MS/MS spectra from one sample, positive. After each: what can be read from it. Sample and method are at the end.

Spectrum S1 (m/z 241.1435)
(97.066, 64) "C6H9O+"
(121.061, 49)
(123.079, 53) "C8H11O+"
(124.045, 55)
(135.044, 53)
(139.076, 77) "C8H11O2+"
(153.059, 60)
(163.114, 77)
(167.107, 53) "C10H15O2+ (C3H6O2 lost)"
(167.141, 53)
(181.120, 175)
(182.132, 61)
(193.996, 68)
(200.194, 55)
(201.187, 65)
(209.118, 999) "C12H17O3+ (CH4O lost)"
(210.120, 143)
(213.145, 59)
(219.201, 49)
(227.196, 68)
(230.127, 71)
(241.143, 215) "C13H21O4+ (precursor)"
Call: Tentative composition C13H21O4+. Confidence 0.59. It comes off at 5.6 min.

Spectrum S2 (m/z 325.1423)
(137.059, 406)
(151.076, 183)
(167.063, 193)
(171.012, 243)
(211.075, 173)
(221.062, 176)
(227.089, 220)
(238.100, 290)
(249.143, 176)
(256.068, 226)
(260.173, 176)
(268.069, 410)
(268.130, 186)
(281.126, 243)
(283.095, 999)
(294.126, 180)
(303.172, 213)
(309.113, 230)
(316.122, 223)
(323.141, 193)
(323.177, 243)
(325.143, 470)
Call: Tentative composition C15H26KO5+. Another ion of the same compound would help confirm this. Much of the strong signal is not assigned to this ion. It comes off at 5.7 min.

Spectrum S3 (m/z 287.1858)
(93.071, 76) "C7H9+"
(121.102, 69) "C9H13+"
(131.084, 82)
(135.119, 113)
(139.078, 76)
(149.093, 64)
(153.127, 98) "C10H17O+"
(163.112, 139)
(168.110, 81)
(181.121, 339) "C11H17O2+"
(191.107, 97) "C12H15O2+ (C3H12O3 lost)"
(209.118, 999) "C12H17O3+ (C3H10O2 lost)"
(209.153, 87) "C13H21O2+ (C2H6O3 lost)"
(210.118, 161)
(211.121, 69)
(227.126, 62) "C12H19O4+ (C3H8O lost)"
(227.162, 169) "C13H23O3+ (C2H4O2 lost)"
(241.145, 289) "C13H21O4+ (C2H6O lost)"
(242.146, 65)
(255.146, 485)
(256.158, 119)
(264.152, 81)
Call: Likely formula C15H26O5 ([M+H]+, ion C15H27O5+). Confidence 0.78. It comes off at 5.7 min.
Structure candidates for C15H26O5 [M+H]+, most likely first: CCOC(=O)CCC(C(=O)C(C)C)C(=O)C(C)(C)OC: 0.38 | 7-O-ethyl 1-O-methyl 2-(2,2-dimethylpropanoyl)heptanedioate, CCOC(=O)CCCCC(C(=O)OC)C(=O)C(C)(C)C: 0.05 | none of these: 0.57

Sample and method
Species named by the depositors: Homo sapiens
Mass spectrometer: maXis
Preparation in this study: Products extracted in 50:50 ethanol/water, dried, resuspended with internal standards (fluconazole, amitriptyline); UPLC C18 column, maXis Q-TOF, positive ESI, data-dependent MS/MS, m/z 80-2000.
Sample: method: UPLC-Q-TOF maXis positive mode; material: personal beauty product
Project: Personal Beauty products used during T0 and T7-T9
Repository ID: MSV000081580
